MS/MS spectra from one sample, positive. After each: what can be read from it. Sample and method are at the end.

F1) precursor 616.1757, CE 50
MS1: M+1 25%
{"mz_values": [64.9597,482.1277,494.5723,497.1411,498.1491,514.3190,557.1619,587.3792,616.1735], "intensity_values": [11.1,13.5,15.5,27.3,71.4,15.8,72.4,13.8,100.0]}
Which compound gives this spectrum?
Candidate ion formulas, none certain: C28H30N3O13+ (score 0.25, explains 63%). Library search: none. Retention 9.6 min.

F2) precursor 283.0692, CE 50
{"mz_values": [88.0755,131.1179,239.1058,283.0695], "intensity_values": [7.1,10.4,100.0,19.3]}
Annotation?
Small ions: 131.1179 C6H15N2O+, 88.0755 C4H10NO+. No formula scored well. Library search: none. The spectrum may be mixed. Retention 9.6 min.

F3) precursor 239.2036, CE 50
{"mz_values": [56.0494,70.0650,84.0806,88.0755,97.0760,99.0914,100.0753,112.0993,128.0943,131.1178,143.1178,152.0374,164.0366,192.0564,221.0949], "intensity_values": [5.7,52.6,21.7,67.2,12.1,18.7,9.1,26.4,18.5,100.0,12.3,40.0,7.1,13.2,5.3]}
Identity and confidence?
No formula scored well. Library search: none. The spectrum may be mixed. Retention 9.6 min.

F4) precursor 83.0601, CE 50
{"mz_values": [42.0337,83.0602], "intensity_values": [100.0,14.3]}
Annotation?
The ion is C4H7N2+. A better scan would help confirm this. Confidence 0.98. Retention 9.6 min.
Assigned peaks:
- 42.0337 C2H4N+ (C2H3N lost)
- 83.0602 precursor

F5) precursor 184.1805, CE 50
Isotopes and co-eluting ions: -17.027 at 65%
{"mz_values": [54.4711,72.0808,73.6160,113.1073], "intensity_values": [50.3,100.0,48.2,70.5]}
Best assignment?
The ion is C10H22N3+. Confidence 1.00. Retention 9.6 min.
Assigned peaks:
- 72.0808 C4H10N+ (C6H12N2 lost)
- 113.1073 C6H13N2+ (C4H9N lost)

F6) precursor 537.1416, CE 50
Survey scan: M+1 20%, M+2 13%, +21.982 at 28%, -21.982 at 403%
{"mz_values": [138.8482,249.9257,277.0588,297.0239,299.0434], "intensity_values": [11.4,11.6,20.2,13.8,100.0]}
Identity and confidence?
Tentative composition C16H35KN4NaO8S2+. This ion alone may not settle the call. Confidence 0.86. Retention 9.6 min.
Assigned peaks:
- 299.0434 C8H17KN2NaO4S+

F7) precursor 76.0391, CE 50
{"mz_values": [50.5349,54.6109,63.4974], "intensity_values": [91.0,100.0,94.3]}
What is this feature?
Tentative composition C2H6NO2+. A better scan would help confirm this. Much of the strong signal is not assigned to this ion. Retention 9.6 min.

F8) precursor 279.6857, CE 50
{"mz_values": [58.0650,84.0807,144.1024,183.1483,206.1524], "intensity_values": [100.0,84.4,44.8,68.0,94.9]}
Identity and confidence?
Reads as multiply charged ion. This ion alone may not settle the call. Confidence 0.90. Retention 9.6 min.

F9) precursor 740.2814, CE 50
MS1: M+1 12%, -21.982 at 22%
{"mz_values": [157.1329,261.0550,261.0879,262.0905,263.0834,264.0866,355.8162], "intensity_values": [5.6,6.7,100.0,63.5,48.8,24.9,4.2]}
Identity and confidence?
Small ions: 157.1329 C8H17N2O+. Candidate ion formulas, none certain: C27H43N9NaO14+ (score 0.22, explains 94%). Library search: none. Retention 9.6 min.

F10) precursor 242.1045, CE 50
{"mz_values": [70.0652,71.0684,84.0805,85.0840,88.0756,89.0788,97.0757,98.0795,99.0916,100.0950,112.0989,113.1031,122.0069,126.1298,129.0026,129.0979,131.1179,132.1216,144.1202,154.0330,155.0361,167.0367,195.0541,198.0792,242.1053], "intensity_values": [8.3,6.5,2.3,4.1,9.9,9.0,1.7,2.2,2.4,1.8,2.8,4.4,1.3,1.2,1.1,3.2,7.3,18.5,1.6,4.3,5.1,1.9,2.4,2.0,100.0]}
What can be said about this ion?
Small ions: 99.0916 C5H11N2+, 97.0757 C5H9N2+, 88.0756 C4H10NO+, 84.0805 C5H10N+, 70.0652 C4H8N+. Commonly read as 70.0652 (proline immonium), though other structures fit. No formula scored well. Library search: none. Retention 9.7 min.

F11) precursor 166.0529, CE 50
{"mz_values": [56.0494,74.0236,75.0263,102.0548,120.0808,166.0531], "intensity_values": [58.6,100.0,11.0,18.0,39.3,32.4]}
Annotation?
[M+H]+ of C5H11NO3S, probably Methionine sulfoxide, C[S+]([O-])CCC(N)C(=O)O. Class: Carboxylic acids and derivatives. Confidence 0.87. Retention 9.6 min.
Assigned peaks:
- 56.0494 C3H6N+ (C2H6O3S lost)
- 74.0236 C2H4NO2+ (C3H8OS lost)
- 102.0548 C4H8NO2+ (*CCC(N)C(=O)O)
- 166.0531 precursor
Ranked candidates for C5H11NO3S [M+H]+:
- Methionine sulfoxide, C[S+]([O-])CCC(N)C(=O)O: 87%
- something else: 13%

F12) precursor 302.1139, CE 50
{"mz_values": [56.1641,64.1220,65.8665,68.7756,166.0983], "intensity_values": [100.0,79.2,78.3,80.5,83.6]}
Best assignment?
The ion is C10H21N3NaO4S+. This ion alone may not settle the call. Much of the strong signal is not assigned to this ion. Retention 9.6 min.

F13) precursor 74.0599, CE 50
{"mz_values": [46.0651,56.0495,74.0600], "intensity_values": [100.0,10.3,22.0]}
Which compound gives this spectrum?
Tentatively Dimethylformamide, CN(C)C=O (C3H7NO, [M+H]+). Confidence 0.53. The spectrum may be mixed. Retention 9.6 min.
Assigned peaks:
- 46.0651 C2H8N+ (CO lost)
- 56.0495 C3H6N+ (H2O lost)
- 74.0600 precursor
Ranked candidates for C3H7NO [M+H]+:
- Dimethylformamide, CN(C)C=O: 53%
- N-Methylacetamide, CNC(C)=O: 13%
- Aminoacetone, CC(=O)CN: 4%
- Propanamide, CCC(N)=O: 3%
- something else: 27%

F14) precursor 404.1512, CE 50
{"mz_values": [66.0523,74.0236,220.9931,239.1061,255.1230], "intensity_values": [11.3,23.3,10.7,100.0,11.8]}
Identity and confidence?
Small ions: 74.0236 C2H4NO2+. Candidate ion formulas, none certain: C21H26NO5S+ (score 0.35, explains 87%). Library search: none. Retention 9.6 min.

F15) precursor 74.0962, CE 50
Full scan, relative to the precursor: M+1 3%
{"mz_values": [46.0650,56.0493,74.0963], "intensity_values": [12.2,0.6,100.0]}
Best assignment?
The ion is C4H12N+. Class: Organonitrogen compounds. Possibly formed in the source. Confidence 1.00. Retention 9.6 min.
Assigned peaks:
- 46.0650 C2H8N+ (C2H4 lost)
- 74.0963 precursor

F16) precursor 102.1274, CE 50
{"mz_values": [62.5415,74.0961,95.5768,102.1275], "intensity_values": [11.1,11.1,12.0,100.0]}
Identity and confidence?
The ion is C6H16N+. A better scan would help confirm this. Retention 9.6 min.

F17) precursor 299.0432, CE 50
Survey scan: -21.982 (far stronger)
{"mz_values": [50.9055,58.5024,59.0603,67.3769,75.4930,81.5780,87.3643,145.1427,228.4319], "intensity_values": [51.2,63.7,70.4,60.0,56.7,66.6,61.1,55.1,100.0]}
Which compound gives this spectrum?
The ion is C8H17KN2NaO4S+. This ion alone may not settle the call. Much of the strong signal is not assigned to this ion. Retention 9.6 min.

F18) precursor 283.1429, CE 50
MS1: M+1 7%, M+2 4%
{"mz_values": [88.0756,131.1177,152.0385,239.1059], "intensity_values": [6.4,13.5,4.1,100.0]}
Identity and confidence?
Small ions: 131.1177 C6H15N2O+, 88.0756 C4H10NO+. Candidate ion formulas, none certain: C17H19N2O2+ (score 0.50, explains 85%). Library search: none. Retention 9.6 min.

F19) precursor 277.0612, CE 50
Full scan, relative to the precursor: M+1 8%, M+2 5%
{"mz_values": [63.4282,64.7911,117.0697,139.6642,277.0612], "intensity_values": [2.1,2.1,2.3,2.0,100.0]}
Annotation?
The ion is C8H18KN2O4S+. This ion alone may not settle the call. Retention 9.7 min.

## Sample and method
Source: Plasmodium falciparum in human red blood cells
Acquired on: Thermo Orbitrap Exploris 240
Health: infected
Material: red blood cells
Dose: 41 µM
Strain: PfD7-GFP
Time: 8 h
Sample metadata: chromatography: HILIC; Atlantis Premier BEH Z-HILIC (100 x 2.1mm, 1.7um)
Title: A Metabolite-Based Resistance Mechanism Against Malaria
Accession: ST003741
